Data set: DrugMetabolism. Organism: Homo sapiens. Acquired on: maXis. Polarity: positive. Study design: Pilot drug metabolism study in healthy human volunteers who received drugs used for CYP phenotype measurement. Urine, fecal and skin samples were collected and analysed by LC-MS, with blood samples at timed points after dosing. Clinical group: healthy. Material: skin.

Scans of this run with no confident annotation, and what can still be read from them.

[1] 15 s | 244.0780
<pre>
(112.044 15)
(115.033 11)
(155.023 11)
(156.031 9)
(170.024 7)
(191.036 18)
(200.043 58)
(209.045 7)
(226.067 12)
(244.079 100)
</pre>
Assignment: Ion formula probably C8H15NNaO6+. Another ion of the same compound would help confirm this.

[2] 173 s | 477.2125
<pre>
(133.083 21)
(177.108 8)
(199.069 9)
(199.123 8)
(211.069 8)
(265.137 14)
(279.136 78) [C19H19O2+]
(280.145 16)
(297.149 100) [C19H21O3+]
(298.153 36)
</pre>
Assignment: Ion formula probably C25H33O9+.

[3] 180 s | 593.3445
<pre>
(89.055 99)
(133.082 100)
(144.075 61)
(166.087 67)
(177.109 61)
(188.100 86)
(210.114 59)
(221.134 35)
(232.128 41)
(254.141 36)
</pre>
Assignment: Small ions: 144.075 C5H10N3O2+.

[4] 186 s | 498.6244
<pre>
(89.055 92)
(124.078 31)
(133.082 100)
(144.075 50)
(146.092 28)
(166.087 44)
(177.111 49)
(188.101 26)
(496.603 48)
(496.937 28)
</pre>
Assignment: Small ions: 144.075 C5H10N3O2+.

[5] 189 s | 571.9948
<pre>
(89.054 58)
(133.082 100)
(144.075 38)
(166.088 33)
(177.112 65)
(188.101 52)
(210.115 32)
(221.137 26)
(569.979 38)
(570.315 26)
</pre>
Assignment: Not annotated.

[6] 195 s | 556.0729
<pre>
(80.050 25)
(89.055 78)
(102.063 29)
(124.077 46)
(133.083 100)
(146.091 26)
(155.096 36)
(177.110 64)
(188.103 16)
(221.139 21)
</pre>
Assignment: Small ions: 80.050 C5H6N+.

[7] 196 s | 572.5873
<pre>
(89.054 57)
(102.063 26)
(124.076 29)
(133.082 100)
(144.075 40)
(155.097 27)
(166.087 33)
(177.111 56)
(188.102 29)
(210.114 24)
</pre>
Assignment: Small ions: 144.075 C5H10N3O2+.

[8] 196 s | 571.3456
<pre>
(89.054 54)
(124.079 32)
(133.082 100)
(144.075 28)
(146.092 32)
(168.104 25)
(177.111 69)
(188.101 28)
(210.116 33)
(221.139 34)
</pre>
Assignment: Ion formula probably C30H51O10+. This scan alone may not settle the call. Much of the strong signal is not assigned to this ion.

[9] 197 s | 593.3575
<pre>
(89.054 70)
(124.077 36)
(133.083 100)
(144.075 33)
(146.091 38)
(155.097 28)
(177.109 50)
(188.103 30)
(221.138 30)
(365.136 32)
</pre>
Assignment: Small ions: 144.075 C5H10N3O2+, 124.077 C7H10NO+.

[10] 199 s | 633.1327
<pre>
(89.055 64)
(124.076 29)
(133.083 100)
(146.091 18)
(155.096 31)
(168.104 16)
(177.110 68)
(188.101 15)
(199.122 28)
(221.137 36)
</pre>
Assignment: Small ions: 124.076 C7H10NO+.

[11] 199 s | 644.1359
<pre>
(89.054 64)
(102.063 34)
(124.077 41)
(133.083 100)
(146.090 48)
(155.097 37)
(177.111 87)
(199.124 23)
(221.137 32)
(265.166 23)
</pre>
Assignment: Small ions: 146.090 C5H12N3O2+.

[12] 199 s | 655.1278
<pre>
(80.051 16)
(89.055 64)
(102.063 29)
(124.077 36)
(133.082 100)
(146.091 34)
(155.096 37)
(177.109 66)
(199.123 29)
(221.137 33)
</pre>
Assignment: Small ions: 124.077 C7H10NO+, 80.051 C5H6N+.

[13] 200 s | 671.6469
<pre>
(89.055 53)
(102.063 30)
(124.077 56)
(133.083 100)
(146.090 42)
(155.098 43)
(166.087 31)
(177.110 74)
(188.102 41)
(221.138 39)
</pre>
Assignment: Small ions: 146.090 C5H12N3O2+, 124.077 C7H10NO+.

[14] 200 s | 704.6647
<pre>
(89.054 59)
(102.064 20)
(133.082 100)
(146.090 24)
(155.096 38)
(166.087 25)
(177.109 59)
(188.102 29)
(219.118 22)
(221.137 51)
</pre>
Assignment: Small ions: 146.090 C5H12N3O2+, 102.064 C3H8N3O+.

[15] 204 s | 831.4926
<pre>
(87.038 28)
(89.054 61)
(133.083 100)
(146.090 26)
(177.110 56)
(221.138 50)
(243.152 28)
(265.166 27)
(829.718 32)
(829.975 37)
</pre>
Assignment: Ion formula probably C48H72NaO10+. Another ion of the same compound would help confirm this.

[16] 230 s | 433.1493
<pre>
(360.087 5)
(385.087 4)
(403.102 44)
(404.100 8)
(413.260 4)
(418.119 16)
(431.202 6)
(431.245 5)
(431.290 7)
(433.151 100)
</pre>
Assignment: C22H25O9+; most likely C22H24O9 as [M+H]+. No structure assigned.

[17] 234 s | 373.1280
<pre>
(149.054 4)
(245.229 2)
(275.163 2)
(317.214 2)
(343.079 15) [C18H15O7+ (C2H6 lost)]
(344.088 5)
(358.102 7)
(371.195 4)
(371.278 8)
(373.128 100) [precursor]
</pre>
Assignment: Ion formula probably C20H21O7+. Class: Flavonoids.
Possible structures for C20H20O7 [M+H]+ (probability): Tangeritin, COc1ccc(-c2cc(=O)c3c(OC)c(OC)c(OC)c(OC)c3o2)cc1: 0.19; not listed: 0.81

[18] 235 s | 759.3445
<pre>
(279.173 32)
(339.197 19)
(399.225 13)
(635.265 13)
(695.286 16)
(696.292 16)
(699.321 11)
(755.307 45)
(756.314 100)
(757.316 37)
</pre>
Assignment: Ion formula probably C36H55O17+. Another ion of the same compound would help confirm this.

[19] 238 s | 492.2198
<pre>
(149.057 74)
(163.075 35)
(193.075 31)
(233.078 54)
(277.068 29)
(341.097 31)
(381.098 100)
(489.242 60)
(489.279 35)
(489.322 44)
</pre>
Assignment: Ion formula probably C25H34NO9+. Another ion of the same compound would help confirm this.

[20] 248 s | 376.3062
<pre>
(149.055 15)
(163.072 7)
(184.132 5) [C10H18NO2+]
(195.063 6)
(226.216 100) [C14H28NO+]
(227.220 11)
(279.228 6) [C18H31O2+ (C2H11NO3 lost)]
(316.129 4)
(358.293 6) [C20H40NO4+ (H2O lost)]
(376.306 46) [precursor]
</pre>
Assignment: Ion formula probably C20H42NO5+.
Possible structures for C20H41NO5 [M+H]+ (probability): CCCCCCCCCCCC(=O)NCCOCCOCCOCCO: 0.38; not listed: 0.62

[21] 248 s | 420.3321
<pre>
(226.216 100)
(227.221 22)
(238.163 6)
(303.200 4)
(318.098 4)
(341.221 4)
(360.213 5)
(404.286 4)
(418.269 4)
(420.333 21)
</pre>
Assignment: Candidate ion formulas, none certain: C22H46NO6+, score 0.15.

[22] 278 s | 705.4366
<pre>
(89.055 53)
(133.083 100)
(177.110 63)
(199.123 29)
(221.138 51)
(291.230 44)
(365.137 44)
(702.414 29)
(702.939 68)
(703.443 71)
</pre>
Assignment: Unknown.

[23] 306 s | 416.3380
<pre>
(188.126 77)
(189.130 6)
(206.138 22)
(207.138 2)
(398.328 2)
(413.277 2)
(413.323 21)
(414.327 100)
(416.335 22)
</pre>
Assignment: C23H46NO5+; most likely C23H45NO5 as [M+H]+. No structure assigned.

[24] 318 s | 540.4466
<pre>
(89.054 19)
(133.083 55)
(177.110 36)
(197.227 9) [C14H29+]
(327.197 28) [C14H31O8+]
(480.394 10)
(523.421 100) [C28H59O8+ (NH3 lost)]
(524.420 20)
(537.379 10)
(540.447 80) [precursor]
</pre>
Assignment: Ion formula probably C28H62NO8+. Another ion of the same compound would help confirm this.

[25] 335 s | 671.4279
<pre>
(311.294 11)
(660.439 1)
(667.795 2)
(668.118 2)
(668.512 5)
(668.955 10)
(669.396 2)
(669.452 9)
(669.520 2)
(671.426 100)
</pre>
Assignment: Unassigned.

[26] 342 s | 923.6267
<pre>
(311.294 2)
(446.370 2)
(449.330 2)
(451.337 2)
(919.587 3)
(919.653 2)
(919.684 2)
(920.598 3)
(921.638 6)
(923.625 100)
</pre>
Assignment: Ion formula probably C46H92NaO16+. This scan alone may not settle the call.

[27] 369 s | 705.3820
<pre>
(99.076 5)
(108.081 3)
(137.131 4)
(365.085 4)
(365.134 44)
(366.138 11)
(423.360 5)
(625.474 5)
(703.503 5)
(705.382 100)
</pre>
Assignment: Small ions: 108.081 C7H10N+.

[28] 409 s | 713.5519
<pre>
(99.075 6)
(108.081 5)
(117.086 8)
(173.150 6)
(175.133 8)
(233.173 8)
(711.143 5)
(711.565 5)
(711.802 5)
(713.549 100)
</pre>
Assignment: Small ions: 108.081 C7H10N+.

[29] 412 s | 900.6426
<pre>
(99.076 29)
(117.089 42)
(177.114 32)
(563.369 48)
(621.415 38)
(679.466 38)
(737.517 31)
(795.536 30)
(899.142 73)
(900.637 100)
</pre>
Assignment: Unassigned.

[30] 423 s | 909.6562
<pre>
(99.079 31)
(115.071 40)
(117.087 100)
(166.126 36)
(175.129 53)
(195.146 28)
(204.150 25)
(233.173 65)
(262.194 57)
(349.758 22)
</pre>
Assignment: Unknown.
